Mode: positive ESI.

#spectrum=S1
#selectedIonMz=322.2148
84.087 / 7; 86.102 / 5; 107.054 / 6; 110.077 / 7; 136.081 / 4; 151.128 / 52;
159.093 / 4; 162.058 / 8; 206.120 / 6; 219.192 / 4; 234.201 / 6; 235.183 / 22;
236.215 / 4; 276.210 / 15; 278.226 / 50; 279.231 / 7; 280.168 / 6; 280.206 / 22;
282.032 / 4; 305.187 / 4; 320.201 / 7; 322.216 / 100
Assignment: Losses from the precursor: C2H2O to 280.206, C3H6 to 280.168, CO2 to 278.226, CH2O2 to 276.210. tR 2.8 min.

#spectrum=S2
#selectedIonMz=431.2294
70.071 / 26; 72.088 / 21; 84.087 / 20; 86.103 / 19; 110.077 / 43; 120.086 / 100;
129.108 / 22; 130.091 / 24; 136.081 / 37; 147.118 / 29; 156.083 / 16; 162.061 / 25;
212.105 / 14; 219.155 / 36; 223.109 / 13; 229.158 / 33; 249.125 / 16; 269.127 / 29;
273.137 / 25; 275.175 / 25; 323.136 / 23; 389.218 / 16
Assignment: Losses from the precursor: C2H2O to 389.218. Small ions: 147.118 C11H15+. tR 2.8 min.

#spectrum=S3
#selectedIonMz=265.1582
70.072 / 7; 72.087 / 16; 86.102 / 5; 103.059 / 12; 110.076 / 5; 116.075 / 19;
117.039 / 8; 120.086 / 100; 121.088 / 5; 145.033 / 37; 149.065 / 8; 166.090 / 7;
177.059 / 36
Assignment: C14H21N2O3+; most likely C14H20N2O3 as [M+H]+. No structure assigned. Much of the strong signal is not assigned to this ion. tR 2.8 min.

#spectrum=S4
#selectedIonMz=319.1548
120.086 / 7; 132.049 / 6; 134.065 / 4; 150.060 / 7; 151.065 / 5; 151.128 / 22;
187.091 / 4; 231.080 / 27 = C12H11N2O3+; 232.085 / 4; 233.143 / 9 = C12H17N4O+; 235.184 / 11; 259.123 / 29 = C13H15N4O2+;
260.123 / 5; 276.211 / 12; 277.133 / 100 = C13H17N4O3+; 278.136 / 11; 278.226 / 17; 280.206 / 9;
284.118 / 12 = C14H14N5O2+; 302.128 / 31 = C14H16N5O3+; 303.131 / 4; 319.153 / 13 = C14H19N6O3+ (precursor)
Assignment: Tentative composition C14H19N6O3+. A better scan would help confirm this. (p = 0.56). tR 2.8 min.

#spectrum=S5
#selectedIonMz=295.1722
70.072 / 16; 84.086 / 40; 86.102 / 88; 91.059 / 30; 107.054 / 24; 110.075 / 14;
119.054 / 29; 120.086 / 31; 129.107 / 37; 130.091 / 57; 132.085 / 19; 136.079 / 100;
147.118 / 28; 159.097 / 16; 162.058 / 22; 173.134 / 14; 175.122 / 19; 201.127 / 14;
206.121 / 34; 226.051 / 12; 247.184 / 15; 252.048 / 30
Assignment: Small ions: 173.134 C13H17+, 147.118 C11H15+. tR 2.9 min.

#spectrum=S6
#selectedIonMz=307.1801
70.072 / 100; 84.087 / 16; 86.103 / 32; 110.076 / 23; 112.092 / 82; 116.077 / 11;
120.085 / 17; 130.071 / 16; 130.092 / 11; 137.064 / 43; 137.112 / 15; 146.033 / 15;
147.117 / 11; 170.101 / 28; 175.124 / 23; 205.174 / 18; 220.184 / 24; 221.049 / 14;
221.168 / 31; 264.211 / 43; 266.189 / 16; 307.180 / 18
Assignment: Unassigned. tR 2.9 min.

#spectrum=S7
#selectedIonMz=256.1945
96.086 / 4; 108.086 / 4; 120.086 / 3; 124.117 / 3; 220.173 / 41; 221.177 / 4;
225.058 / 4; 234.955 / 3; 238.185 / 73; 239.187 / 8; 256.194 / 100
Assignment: Tentative composition C14H26NO3+. A better scan would help confirm this. tR 2.9 min.

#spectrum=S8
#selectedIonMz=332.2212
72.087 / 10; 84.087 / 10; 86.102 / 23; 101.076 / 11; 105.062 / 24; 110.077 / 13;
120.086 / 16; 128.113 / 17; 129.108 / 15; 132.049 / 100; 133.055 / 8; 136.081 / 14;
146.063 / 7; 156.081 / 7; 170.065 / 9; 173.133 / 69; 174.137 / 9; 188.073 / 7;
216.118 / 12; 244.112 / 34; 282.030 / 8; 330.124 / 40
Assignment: Tentative composition C15H30N3O5+. A better scan would help confirm this. Much of the strong signal is not assigned to this ion. tR 2.9 min.

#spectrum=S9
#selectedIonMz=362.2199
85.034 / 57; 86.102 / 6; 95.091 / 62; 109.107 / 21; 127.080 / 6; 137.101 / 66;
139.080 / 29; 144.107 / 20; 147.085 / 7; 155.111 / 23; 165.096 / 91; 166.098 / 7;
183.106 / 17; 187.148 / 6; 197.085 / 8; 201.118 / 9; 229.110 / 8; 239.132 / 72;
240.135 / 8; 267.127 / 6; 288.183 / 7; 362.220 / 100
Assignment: Tentative composition C17H32NO7+. Much of the strong signal is not assigned to this ion. tR 3.0 min.

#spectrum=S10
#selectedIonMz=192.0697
118.070 / 6 = C5H12NS+; 128.054 / 51 = C6H10NS+; 129.055 / 5; 132.049 / 10 = C5H10NOS+; 146.065 / 100 = C6H12NOS+; 147.068 / 8
Assignment: Tentatively N-acetyl-dl-methionine, CSCCC(NC(C)=O)C(=O)O (C7H13NO3S, [M+H]+). (p = 0.52). tR 3.0 min.
Candidates for C7H13NO3S [M+H]+, with the chance of each: 0.52 N-acetyl-dl-methionine, CSCCC(NC(C)=O)C(=O)O | 0.05 CC(=O)CNC(CCS)C(=O)O | 0.43 other

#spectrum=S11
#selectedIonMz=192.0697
118.070 / 6 = C5H12NS+; 128.054 / 49 = C6H10NS+; 129.055 / 4 = C6H9O3+; 132.049 / 17 = C5H10NOS+; 146.065 / 100 = C6H12NOS+; 147.068 / 7
Assignment: Tentatively N-acetyl-dl-methionine, CSCCC(NC(C)=O)C(=O)O (C7H13NO3S, [M+H]+). Class: Carboxylic acids and derivatives. (p = 0.52). tR 3.0 min.
Candidates for C7H13NO3S [M+H]+, with the chance of each: 0.52 N-acetyl-dl-methionine, CSCCC(NC(C)=O)C(=O)O | 0.05 CC(=O)CNC(CCS)C(=O)O | 0.43 other

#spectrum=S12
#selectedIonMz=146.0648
91.060 / 13; 105.051 / 7; 117.062 / 9; 118.070 / 7 = C5H12NS+; 128.054 / 100 = C6H10NS+; 129.052 / 32;
130.049 / 5; 132.049 / 6 = C5H10NOS+; 146.065 / 38 = C6H12NOS+ (precursor)
Assignment: C6H12NOS+; most likely C6H11NOS as [M+H]+. No structure assigned. A better scan would help confirm this. (p = 0.74). tR 3.0 min.

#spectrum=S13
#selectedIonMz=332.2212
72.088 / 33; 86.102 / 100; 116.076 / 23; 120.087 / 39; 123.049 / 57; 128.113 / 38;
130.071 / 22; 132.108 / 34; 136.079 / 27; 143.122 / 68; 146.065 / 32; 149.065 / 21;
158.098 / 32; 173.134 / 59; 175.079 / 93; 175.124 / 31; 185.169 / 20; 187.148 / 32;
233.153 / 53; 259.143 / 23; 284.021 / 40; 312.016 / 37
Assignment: Tentative composition C15H30N3O5+. A better scan would help confirm this. Much of the strong signal is not assigned to this ion. tR 3.1 min.

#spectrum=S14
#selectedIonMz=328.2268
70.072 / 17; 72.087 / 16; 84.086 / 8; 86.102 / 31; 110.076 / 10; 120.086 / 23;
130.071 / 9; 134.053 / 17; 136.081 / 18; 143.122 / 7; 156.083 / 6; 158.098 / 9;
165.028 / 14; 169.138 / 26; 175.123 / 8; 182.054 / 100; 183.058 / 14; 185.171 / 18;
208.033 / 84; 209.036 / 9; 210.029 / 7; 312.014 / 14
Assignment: Tentative composition C16H30N3O4+. A better scan would help confirm this. Much of the strong signal is not assigned to this ion. tR 3.1 min.

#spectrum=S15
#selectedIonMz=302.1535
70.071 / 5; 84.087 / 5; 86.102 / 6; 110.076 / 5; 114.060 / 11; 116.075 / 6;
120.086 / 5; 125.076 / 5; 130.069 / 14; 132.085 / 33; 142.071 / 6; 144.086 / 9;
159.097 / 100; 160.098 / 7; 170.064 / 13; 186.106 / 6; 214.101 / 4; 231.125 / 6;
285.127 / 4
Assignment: Tentative formulas, best first: C13H24N3O3S+, score 0.55. Top candidate: [M+H]+ of C13H23N3O3S. Under C13H24N3O3S+: fragments: 285.127 C13H21N2O3S+, 214.101 C9H16N3OS+, 186.106 C8H16N3S+, 170.064 C8H12NOS+, 159.097 C7H15N2S+, 144.086 C7H14NS+, 142.071 C7H12NS+, 132.085 C6H14NS+, 130.069 C6H12NS+, 120.086 C5H14NS+. tR 3.2 min.

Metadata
Organism or sample type: Mus musculus
Instrument: impact
Sample: treatment: uninfected control; infection phase: post; health: healthy; method: LC-MS C18 positive ESI, maXis Impact; latitude and longitude as deposited: 32.84 N, 117.26 W; material: feces; time: day 7 post-infection; extract: 50% methanol
